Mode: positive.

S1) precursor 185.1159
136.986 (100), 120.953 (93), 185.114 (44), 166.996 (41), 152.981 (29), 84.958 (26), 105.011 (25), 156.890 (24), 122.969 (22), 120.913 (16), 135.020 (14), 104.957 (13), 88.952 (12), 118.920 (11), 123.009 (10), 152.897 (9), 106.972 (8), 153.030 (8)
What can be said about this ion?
No confident formula. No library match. Retention 6.0 min.

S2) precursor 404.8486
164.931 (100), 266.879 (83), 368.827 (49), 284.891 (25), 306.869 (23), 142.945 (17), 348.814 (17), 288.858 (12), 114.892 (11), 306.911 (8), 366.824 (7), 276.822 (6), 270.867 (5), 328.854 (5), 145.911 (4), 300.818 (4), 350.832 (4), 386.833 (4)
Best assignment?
Likely inorganic or metal-containing ion. Retention 1.4 min.

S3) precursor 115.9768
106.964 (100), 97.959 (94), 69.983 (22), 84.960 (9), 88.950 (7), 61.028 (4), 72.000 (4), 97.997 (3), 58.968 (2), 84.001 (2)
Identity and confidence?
Likely inorganic or metal-containing ion. Retention 1.0 min.

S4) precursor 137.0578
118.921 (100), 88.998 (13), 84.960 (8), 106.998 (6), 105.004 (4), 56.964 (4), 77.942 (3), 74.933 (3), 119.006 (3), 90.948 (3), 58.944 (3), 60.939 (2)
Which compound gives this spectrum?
Ion formula C6H10NaO2+; adduct and structure open. Another ion of the same compound would help confirm this. Some main peaks are unassigned, so the spectrum may be mixed. Retention 4.7 min.

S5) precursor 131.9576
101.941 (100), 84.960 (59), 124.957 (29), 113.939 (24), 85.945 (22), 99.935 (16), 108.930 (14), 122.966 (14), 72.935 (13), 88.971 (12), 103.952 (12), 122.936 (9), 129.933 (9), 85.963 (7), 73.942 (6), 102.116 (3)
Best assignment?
Likely inorganic or metal-containing ion. Retention 1.0 min.

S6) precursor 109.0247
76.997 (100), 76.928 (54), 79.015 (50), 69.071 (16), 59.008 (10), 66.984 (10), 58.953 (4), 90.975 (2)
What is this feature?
Neutral losses: CH2O to 79.015, CH4O to 76.997. No confident formula. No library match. Retention 6.1 min.

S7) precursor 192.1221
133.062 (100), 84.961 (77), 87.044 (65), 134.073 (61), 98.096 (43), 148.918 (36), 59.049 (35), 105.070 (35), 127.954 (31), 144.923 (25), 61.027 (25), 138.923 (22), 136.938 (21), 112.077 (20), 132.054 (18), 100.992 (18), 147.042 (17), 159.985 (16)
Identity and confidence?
No confident formula. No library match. Retention 3.4 min.

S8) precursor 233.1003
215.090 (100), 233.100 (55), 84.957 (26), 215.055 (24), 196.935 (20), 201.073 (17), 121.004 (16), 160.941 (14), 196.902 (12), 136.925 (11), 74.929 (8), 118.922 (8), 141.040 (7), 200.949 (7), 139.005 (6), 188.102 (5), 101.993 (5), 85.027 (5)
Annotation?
Neutral losses: H2O to 215.090, CH4O to 201.073. Best ion formula, uncertain: C8H18NaO6+. Retention 4.5 min.

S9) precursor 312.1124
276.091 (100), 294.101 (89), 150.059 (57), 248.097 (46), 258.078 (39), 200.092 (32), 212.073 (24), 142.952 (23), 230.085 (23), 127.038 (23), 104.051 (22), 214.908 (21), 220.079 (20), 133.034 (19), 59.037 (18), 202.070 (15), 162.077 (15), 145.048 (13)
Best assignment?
Neutral losses: H2O to 294.101, 2 H2O to 276.091, CH2O2 + H2O to 248.097, C6H10O5 to 150.059. Fragments: 294.101 C11H20NO6S+, 276.091 C11H18NO5S+, 200.092 C9H14NO4+, 150.059 C5H12NO2S+. Best ion formula, uncertain: C11H22NO7S+. Retention 2.4 min.

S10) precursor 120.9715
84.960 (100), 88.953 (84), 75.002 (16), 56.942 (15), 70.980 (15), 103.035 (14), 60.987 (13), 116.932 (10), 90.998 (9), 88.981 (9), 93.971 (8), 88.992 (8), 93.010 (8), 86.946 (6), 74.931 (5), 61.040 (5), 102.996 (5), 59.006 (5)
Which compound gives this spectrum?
Likely inorganic or metal-containing ion. Retention 6.0 min.

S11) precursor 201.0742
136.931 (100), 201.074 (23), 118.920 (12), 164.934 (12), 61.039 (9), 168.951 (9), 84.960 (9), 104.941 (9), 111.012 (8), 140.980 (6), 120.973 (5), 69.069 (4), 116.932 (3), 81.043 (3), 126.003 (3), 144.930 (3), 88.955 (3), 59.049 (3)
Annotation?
Likely inorganic or metal-containing ion. Retention 3.9 min.

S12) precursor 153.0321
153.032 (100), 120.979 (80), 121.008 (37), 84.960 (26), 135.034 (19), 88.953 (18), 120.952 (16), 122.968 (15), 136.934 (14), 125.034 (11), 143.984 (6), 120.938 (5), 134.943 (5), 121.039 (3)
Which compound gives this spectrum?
Likely inorganic or metal-containing ion. Retention 5.9 min.

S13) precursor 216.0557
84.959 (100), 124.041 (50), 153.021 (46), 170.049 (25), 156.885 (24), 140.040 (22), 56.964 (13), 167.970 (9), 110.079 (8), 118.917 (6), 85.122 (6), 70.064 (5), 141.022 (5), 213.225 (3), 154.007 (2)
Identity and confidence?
Neutral losses: CH2O2 to 170.049. No confident formula. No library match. Retention 3.0 min.

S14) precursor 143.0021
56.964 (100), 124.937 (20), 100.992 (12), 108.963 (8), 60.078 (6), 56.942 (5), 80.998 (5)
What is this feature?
Likely inorganic or metal-containing ion. Retention 2.9 min.

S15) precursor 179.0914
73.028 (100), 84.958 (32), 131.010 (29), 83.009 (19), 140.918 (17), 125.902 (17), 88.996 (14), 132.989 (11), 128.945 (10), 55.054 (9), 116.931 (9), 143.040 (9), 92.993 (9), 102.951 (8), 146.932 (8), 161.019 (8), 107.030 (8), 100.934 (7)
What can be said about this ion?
Assigned ions: 73.028 C3H5O2+, 55.054 C4H7+. Best ion formula, uncertain: C7H15O5+. Some main peaks are unassigned, so the spectrum may be mixed. Retention 4.8 min.

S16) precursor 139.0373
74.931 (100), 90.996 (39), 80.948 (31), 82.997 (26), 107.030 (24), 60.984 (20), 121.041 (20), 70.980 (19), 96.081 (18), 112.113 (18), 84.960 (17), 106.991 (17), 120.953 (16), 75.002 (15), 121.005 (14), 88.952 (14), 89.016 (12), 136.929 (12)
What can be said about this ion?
No confident formula. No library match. Retention 3.6 min.

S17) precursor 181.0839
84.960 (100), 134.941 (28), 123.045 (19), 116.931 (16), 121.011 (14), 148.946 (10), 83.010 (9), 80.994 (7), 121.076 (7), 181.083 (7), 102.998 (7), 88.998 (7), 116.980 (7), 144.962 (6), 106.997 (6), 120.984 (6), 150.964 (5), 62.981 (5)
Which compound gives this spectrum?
No confident formula. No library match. Retention 5.4 min.

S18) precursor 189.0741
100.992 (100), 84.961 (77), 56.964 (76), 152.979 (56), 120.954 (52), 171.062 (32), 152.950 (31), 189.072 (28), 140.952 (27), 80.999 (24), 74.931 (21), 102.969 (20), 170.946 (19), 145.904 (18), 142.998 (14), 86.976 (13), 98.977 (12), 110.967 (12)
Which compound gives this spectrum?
Neutral losses: H2O to 171.062. No confident formula. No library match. Retention 3.0 min.

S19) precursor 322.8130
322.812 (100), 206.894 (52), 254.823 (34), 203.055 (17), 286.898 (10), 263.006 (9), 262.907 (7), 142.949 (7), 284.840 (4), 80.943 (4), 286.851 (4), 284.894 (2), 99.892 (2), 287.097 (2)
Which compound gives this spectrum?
Likely inorganic or metal-containing ion. Retention 1.3 min.

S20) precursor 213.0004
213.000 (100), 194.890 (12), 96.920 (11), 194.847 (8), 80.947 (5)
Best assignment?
Likely inorganic or metal-containing ion. Retention 1.6 min.

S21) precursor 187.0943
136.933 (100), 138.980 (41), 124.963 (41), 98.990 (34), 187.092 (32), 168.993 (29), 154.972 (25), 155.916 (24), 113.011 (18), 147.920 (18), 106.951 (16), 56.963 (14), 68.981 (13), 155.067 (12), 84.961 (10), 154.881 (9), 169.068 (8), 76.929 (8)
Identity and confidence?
Neutral losses: CH4O to 155.067. No confident formula. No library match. Retention 5.8 min.

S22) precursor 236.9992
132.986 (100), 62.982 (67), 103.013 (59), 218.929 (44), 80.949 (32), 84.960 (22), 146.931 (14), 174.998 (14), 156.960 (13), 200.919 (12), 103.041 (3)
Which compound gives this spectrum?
Likely inorganic or metal-containing ion. Retention 2.3 min.

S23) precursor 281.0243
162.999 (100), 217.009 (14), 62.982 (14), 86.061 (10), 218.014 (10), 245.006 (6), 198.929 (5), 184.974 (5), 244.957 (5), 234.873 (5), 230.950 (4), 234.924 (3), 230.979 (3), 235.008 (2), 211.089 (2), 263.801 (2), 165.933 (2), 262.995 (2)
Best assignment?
Neutral losses: CH2O2 + H2O to 217.009. No confident formula. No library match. Retention 2.8 min.

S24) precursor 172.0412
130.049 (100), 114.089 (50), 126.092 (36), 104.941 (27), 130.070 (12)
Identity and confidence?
No confident formula. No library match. Retention 2.0 min.

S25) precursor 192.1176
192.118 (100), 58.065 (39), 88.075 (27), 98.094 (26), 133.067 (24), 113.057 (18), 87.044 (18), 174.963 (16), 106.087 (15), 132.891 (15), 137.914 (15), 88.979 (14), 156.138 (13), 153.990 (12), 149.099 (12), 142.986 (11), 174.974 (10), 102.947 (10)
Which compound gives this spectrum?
No confident formula. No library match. Retention 3.5 min.

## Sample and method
Sample origin: Mus musculus
MS platform: 6545 Q-TOF LC/MS
Preparation in this study: BALF extracted with chloroform-methanol-water (1:3:1); LC-MS/MS on Agilent 6545 Q-TOF, Poroshell 120 SB-C18 column (2.1 x 100 mm, 2.7 um), positive electrospray.
Sample: latitude and longitude as deposited: 40.00 N, 83.02 W; extract: chloroform-methanol-water (1:3:1); material: bronchoalveolar lavage fluid; treatment: IL-4 engineered extracellular vesicles; health: ARDS (acute respiratory distress syndrome)
Project: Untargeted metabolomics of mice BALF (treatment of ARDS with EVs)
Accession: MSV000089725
